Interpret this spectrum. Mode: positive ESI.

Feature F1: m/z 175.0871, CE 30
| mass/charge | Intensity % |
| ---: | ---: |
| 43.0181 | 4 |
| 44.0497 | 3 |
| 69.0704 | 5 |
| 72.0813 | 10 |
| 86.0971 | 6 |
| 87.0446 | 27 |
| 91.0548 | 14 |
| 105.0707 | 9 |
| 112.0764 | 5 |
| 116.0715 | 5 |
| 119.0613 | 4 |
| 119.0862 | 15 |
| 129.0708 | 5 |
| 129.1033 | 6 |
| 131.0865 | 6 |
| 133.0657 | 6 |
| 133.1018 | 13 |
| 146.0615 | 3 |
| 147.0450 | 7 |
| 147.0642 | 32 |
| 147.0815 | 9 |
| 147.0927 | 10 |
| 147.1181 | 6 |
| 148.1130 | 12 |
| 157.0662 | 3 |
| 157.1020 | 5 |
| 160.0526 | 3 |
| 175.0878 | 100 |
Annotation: Composition C10H11N2O+; not identified further. A better scan would help confirm this.

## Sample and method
Mass spectrometer: Thermo Orbitrap Exploris 480
Clinical group: healthy control
Material: feces
Extract: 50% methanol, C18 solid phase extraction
Sample: sample source: Fecal sample; chromatography: Reversed phase; CORTECS UPLC T3 (50 x 2.1mm, 1.6um); condition: Control
Title: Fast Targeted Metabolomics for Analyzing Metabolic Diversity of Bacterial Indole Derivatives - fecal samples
